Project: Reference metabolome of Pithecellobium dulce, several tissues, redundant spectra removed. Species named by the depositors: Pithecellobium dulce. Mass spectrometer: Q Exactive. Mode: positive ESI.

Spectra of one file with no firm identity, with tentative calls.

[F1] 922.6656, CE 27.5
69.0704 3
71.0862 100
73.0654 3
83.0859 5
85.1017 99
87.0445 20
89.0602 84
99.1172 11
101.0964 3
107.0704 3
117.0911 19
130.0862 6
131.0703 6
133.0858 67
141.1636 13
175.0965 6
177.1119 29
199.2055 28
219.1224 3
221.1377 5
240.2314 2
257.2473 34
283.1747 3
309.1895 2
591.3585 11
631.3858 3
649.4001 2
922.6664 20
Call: C45H96NO17+; most likely C45H92O17 as [M+NH4]+. No structure assigned. Likely class: Organooxygen compounds.
Chance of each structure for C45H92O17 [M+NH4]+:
  0.17 CCCCCCCCCCOCC(C)OCC(C)OCC(C)OCCOCCOCCOCCOCCOCCOCCOCCOCCOCCOCCOCCOCCO (in silico)
  0.83 not listed
Annotated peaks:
  71.0862 C5H11+
  83.0859 C6H11+
  85.1017 C6H13+
  87.0445 C4H7O2+
  89.0602 C4H9O2+
  99.1172 C7H15+
  117.0911 C6H13O2+
  131.0703 C6H11O3+
  133.0858 C6H13O3+
  141.1636 C10H21+
  175.0965 C8H15O4+
  177.1119 C8H17O4+
  199.2055 C13H27O+
  221.1377 C10H21O5+
  257.2473 C16H33O2+
  591.3585 C26H55O14+
  922.6664 precursor

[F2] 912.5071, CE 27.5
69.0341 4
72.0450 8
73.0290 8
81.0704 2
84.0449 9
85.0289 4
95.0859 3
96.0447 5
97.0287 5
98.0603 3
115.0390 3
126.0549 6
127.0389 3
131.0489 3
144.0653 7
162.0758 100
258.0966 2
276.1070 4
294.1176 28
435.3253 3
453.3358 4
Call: Fragments with one fitting formula: 144.0653 C6H10NO3+, 126.0549 C6H8NO2+, 96.0447 C5H6NO+, 84.0449 C4H6NO+, 73.0290 C3H5O2+, 72.0450 C3H6NO+. No confident formula. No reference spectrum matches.

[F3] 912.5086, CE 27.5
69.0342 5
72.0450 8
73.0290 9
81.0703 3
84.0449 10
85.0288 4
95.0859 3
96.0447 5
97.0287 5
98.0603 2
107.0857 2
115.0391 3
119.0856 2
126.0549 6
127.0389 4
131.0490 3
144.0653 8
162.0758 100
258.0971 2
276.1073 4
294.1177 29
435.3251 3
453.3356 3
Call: Fragments with one fitting formula: 144.0653 C6H10NO3+, 126.0549 C6H8NO2+, 96.0447 C5H6NO+, 84.0449 C4H6NO+, 73.0290 C3H5O2+, 72.0450 C3H6NO+. No confident formula. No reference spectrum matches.

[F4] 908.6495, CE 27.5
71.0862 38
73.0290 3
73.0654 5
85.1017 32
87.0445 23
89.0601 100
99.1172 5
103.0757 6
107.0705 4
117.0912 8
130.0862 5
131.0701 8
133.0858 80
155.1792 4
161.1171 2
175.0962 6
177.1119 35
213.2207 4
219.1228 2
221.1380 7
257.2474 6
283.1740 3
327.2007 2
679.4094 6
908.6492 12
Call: Tentatively CCCCCCCCCCCCOCCOCCOCCOCCOCCOCCOCCOCCOCCOCCOCCOCCOCCOCCOCCOCCO or a related isomer (C44H90O17, [M+NH4]+).
Chance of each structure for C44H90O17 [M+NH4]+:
  0.25 CCCCCCCCCCCCOCCOCCOCCOCCOCCOCCOCCOCCOCCOCCOCCOCCOCCOCCOCCOCCO
  0.75 not listed
Annotated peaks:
  71.0862 C5H11+
  73.0654 C4H9O+
  85.1017 C6H13+
  87.0445 C4H7O2+
  89.0601 C4H9O2+
  99.1172 C7H15+
  103.0757 C5H11O2+
  117.0912 C6H13O2+
  131.0701 C6H11O3+
  133.0858 C6H13O3+
  175.0962 C8H15O4+
  177.1119 C8H17O4+
  213.2207 C14H29O+
  221.1380 C10H21O5+
  257.2474 C16H33O2+
  679.4094 C30H63O16+
  908.6492 precursor

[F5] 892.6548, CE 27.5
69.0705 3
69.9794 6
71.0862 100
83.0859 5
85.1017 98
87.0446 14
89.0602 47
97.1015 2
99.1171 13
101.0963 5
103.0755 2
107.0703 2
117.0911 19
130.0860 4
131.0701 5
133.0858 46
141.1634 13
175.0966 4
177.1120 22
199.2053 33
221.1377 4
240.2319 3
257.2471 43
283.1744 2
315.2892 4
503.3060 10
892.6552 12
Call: C44H94NO16+; most likely C44H90O16 as [M+NH4]+. No structure assigned. Likely class: Organooxygen compounds.
Chance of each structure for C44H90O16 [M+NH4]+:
  0.21 CCCCCCCCCCOCC(C)OCC(C)OCC(C)OCC(C)OCCOCCOCCOCCOCCOCCOCCOCCOCCOCCOCCO (in silico)
  0.79 not listed
Annotated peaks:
  71.0862 C5H11+
  83.0859 C6H11+
  85.1017 C6H13+
  87.0446 C4H7O2+
  89.0602 C4H9O2+
  99.1171 C7H15+
  101.0963 C6H13O+
  117.0911 C6H13O2+
  131.0701 C6H11O3+
  133.0858 C6H13O3+
  141.1634 C10H21+
  175.0966 C8H15O4+
  177.1120 C8H17O4+
  199.2053 C13H27O+
  257.2471 C16H33O2+
  503.3060 C22H47O12+
  892.6552 precursor

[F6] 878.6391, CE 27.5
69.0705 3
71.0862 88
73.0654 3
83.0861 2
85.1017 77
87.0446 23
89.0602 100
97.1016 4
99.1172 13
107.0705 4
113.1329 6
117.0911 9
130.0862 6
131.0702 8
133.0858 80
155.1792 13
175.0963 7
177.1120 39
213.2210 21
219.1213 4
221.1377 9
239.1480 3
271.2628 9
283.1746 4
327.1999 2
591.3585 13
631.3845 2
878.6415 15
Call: Tentatively CCCCCCCCCCCCCOCCOCCOCCOCCOCCOCCOCCOCCOCCOCCOCCOCCOCCOCCOCCO or a related isomer (C43H88O16, [M+NH4]+).
Chance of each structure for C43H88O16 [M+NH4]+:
  0.28 CCCCCCCCCCCCCOCCOCCOCCOCCOCCOCCOCCOCCOCCOCCOCCOCCOCCOCCOCCO
  0.07 CC(C)CCCCCCCCCCOCCOCCOCCOCCOCCOCCOCCOCCOCCOCCOCCOCCOCCOCCOCCO
  0.65 not listed
Annotated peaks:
  71.0862 C5H11+
  85.1017 C6H13+
  87.0446 C4H7O2+
  89.0602 C4H9O2+
  99.1172 C7H15+
  107.0705 C4H11O3+
  113.1329 C8H17+
  117.0911 C6H13O2+
  131.0702 C6H11O3+
  133.0858 C6H13O3+
  155.1792 C11H23+
  175.0963 C8H15O4+
  177.1120 C8H17O4+
  213.2210 C14H29O+
  221.1377 C10H21O5+
  271.2628 C17H35O2+
  283.1746 C12H27O7+
  591.3585 C26H55O14+
  878.6415 precursor

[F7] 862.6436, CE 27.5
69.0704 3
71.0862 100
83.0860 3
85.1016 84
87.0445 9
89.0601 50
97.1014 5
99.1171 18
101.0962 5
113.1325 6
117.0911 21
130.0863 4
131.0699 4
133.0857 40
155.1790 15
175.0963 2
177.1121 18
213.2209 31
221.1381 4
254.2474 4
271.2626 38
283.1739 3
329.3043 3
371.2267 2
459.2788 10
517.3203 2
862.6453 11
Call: C43H92NO15+; most likely C43H88O15 as [M+NH4]+. No structure assigned.
Chance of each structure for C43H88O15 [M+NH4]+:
  0.15 CCCCCCCCCCCCOCC(C)OCC(C)OCC(C)OCCOCCOCCOCCOCCOCCOCCOCCOCCOCCOCCO (in silico)
  0.85 not listed
Annotated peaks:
  71.0862 C5H11+
  85.1016 C6H13+
  87.0445 C4H7O2+
  89.0601 C4H9O2+
  97.1014 C7H13+
  99.1171 C7H15+
  101.0962 C6H13O+
  113.1325 C8H17+
  117.0911 C6H13O2+
  133.0857 C6H13O3+
  155.1790 C11H23+
  177.1121 C8H17O4+
  213.2209 C14H29O+
  221.1381 C10H21O5+
  254.2474 C16H32NO+
  271.2626 C17H35O2+
  459.2788 C20H43O11+
  862.6453 precursor

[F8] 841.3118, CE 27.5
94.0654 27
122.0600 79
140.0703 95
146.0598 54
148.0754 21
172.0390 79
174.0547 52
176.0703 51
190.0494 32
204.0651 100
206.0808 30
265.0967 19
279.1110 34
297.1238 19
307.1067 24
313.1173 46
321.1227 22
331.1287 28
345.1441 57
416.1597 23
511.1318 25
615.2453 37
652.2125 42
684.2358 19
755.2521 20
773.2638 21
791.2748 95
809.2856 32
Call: Precursor loses CH4O to 809.2856. Fragments with one fitting formula: 122.0600 C7H8NO+, 94.0654 C6H8N+. No confident formula. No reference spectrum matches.

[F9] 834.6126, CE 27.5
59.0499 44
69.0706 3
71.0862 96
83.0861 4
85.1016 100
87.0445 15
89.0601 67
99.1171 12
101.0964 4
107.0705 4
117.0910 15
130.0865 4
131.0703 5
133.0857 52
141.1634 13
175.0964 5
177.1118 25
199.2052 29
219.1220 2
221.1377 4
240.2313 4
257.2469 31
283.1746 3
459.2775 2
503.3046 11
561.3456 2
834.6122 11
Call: Tentatively CCCCCCCCCCCCCOCCOCCOCCOCCOCCOCCOCCOCCOCCOCCOCCOCCOCCOCCO or a related isomer (C41H84O15, [M+NH4]+). Likely class: Organooxygen compounds.
Chance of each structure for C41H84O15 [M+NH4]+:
  0.15 CCCCCCCCCCCCCOCCOCCOCCOCCOCCOCCOCCOCCOCCOCCOCCOCCOCCOCCO
  0.10 CCCCCCCCCCOCC(C)OCC(C)OCC(C)OCCOCCOCCOCCOCCOCCOCCOCCOCCOCCOCCO (in silico)
  0.75 not listed
Annotated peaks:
  59.0499 C3H7O+
  71.0862 C5H11+
  85.1016 C6H13+
  87.0445 C4H7O2+
  89.0601 C4H9O2+
  99.1171 C7H15+
  117.0910 C6H13O2+
  131.0703 C6H11O3+
  133.0857 C6H13O3+
  141.1634 C10H21+
  175.0964 C8H15O4+
  177.1118 C8H17O4+
  199.2052 C13H27O+
  221.1377 C10H21O5+
  257.2469 C16H33O2+
  834.6122 precursor

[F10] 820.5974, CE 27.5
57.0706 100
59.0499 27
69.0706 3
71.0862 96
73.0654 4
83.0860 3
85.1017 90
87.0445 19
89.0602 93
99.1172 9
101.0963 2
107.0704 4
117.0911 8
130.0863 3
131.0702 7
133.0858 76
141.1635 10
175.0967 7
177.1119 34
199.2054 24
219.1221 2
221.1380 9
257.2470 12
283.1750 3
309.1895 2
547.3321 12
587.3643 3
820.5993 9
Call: C40H86NO15+; most likely C40H82O15 as [M+NH4]+. No structure assigned.
Chance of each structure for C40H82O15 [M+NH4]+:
  0.30 CCCCCCCCCCCCOCCOCCOCCOCCOCCOCCOCCOCCOCCOCCOCCOCCOCCOCCO
  0.70 not listed
Annotated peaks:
  57.0706 C4H9+
  59.0499 C3H7O+
  71.0862 C5H11+
  85.1017 C6H13+
  87.0445 C4H7O2+
  89.0602 C4H9O2+
  99.1172 C7H15+
  107.0704 C4H11O3+
  117.0911 C6H13O2+
  131.0702 C6H11O3+
  133.0858 C6H13O3+
  141.1635 C10H21+
  175.0967 C8H15O4+
  177.1119 C8H17O4+
  199.2054 C13H27O+
  221.1380 C10H21O5+
  257.2470 C16H33O2+
  547.3321 C24H51O13+
  820.5993 precursor

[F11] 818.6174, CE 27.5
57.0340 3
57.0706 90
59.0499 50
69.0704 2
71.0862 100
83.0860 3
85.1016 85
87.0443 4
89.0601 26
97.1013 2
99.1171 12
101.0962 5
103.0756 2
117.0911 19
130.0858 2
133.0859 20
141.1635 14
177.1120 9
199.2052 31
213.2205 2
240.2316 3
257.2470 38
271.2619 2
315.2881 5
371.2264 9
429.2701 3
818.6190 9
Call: C41H88NO14+; most likely C41H84O14 as [M+NH4]+. No structure assigned. Likely class: Organooxygen compounds.
Chance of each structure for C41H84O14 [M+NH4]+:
  0.21 CCCCCCCCCCOCC(C)OCC(C)OCC(C)OCC(C)OCC(C)OCCOCCOCCOCCOCCOCCOCCOCCO (in silico)
  0.79 not listed
Annotated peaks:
  57.0706 C4H9+
  59.0499 C3H7O+
  71.0862 C5H11+
  85.1016 C6H13+
  87.0443 C4H7O2+
  89.0601 C4H9O2+
  99.1171 C7H15+
  101.0962 C6H13O+
  117.0911 C6H13O2+
  133.0859 C6H13O3+
  141.1635 C10H21+
  177.1120 C8H17O4+
  199.2052 C13H27O+
  257.2470 C16H33O2+
  818.6190 precursor

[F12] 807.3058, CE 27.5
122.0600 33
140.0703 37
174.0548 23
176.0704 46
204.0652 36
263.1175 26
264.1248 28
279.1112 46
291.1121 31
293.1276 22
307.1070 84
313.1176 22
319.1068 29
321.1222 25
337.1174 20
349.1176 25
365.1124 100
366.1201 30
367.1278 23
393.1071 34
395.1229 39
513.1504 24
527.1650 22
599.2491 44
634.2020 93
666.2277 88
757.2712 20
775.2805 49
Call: Precursor loses CH4O to 775.2805. Fragments with one fitting formula: 122.0600 C7H8NO+. No confident formula. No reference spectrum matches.

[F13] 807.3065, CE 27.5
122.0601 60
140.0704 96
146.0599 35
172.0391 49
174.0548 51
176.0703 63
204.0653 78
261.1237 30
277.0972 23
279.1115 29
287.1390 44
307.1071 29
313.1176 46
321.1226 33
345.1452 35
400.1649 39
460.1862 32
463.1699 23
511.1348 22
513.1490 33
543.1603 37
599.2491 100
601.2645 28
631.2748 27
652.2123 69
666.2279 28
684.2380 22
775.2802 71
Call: Precursor loses C6H8O6 to 631.2748. Fragments with one fitting formula: 140.0704 C7H10NO2+, 122.0601 C7H8NO+. No confident formula. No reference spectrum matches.

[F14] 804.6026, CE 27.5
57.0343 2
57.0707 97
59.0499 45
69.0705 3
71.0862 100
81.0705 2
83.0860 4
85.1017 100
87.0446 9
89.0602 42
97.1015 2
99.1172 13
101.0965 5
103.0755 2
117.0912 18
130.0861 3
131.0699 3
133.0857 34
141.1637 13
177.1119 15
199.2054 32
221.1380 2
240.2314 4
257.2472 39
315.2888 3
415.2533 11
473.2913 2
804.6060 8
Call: C40H86NO14+; most likely C40H82O14 as [M+NH4]+. No structure assigned. Likely class: Organooxygen compounds.
Chance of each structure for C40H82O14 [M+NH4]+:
  0.51 CCCCCCCCCCCCCCOCCOCCOCCOCCOCCOCCOCCOCCOCCOCCOCCOCCOCCO
  0.49 not listed
Annotated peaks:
  57.0707 C4H9+
  59.0499 C3H7O+
  71.0862 C5H11+
  85.1017 C6H13+
  87.0446 C4H7O2+
  89.0602 C4H9O2+
  99.1172 C7H15+
  101.0965 C6H13O+
  117.0912 C6H13O2+
  133.0857 C6H13O3+
  141.1637 C10H21+
  177.1119 C8H17O4+
  199.2054 C13H27O+
  257.2472 C16H33O2+
  415.2533 C18H39O10+
  804.6060 precursor

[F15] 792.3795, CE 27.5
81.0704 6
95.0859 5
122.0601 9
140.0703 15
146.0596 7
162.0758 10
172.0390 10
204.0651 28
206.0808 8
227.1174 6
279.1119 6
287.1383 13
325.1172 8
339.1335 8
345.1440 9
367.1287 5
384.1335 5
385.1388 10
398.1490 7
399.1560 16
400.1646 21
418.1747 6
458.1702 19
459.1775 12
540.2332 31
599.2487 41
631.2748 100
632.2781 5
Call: Fragments with one fitting formula: 122.0601 C7H8NO+, 95.0859 C7H11+, 81.0704 C6H9+. No confident formula. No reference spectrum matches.

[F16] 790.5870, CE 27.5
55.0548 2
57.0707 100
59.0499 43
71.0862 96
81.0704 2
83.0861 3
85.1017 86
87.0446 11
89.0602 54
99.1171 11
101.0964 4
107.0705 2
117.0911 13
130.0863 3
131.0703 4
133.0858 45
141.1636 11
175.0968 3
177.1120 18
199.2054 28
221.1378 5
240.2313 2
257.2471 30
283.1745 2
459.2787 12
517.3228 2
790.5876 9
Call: C39H84NO14+; most likely C39H80O14 as [M+NH4]+. No structure assigned.
Chance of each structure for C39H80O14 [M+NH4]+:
  0.15 CCCCCCCCCCOCC(C)OCC(C)OCC(C)OCCOCCOCCOCCOCCOCCOCCOCCOCCOCCO (in silico)
  0.03 CCCCCCCCCCCCCOCCOCCOCCOCCOCCOCCOCCOCCOCCOCCOCCOCCOCCO
  0.82 not listed
Annotated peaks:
  57.0707 C4H9+
  59.0499 C3H7O+
  71.0862 C5H11+
  85.1017 C6H13+
  87.0446 C4H7O2+
  89.0602 C4H9O2+
  99.1171 C7H15+
  101.0964 C6H13O+
  117.0911 C6H13O2+
  133.0858 C6H13O3+
  141.1636 C10H21+
  177.1120 C8H17O4+
  199.2054 C13H27O+
  221.1378 C10H21O5+
  257.2471 C16H33O2+
  459.2787 C20H43O11+
  790.5876 precursor

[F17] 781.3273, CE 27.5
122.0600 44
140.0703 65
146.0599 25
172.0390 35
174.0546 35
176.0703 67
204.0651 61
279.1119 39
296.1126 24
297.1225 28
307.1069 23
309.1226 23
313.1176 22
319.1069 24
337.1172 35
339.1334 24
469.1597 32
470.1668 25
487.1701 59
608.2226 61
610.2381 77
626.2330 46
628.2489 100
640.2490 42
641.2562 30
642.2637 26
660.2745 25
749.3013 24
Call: Precursor loses CH4O to 749.3013. Fragments with one fitting formula: 122.0600 C7H8NO+. No confident formula. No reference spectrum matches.

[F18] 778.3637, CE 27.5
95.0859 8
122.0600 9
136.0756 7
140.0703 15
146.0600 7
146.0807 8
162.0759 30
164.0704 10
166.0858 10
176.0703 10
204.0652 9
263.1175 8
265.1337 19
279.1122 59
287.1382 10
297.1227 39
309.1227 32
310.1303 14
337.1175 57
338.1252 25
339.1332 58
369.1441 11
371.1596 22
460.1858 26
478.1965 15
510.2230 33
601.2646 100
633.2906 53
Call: Fragments with one fitting formula: 146.0807 C6H12NO3+, 136.0756 C8H10NO+, 122.0600 C7H8NO+, 95.0859 C7H11+. No confident formula. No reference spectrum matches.

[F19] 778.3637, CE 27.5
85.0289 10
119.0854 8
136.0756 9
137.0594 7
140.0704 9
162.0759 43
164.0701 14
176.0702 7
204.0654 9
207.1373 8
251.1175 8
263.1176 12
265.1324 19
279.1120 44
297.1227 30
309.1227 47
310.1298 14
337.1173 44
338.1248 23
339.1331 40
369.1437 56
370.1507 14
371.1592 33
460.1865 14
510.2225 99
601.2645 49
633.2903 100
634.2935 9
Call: Fragments with one fitting formula: 136.0756 C8H10NO+, 119.0854 C9H11+, 85.0289 C4H5O2+. No confident formula. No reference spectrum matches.
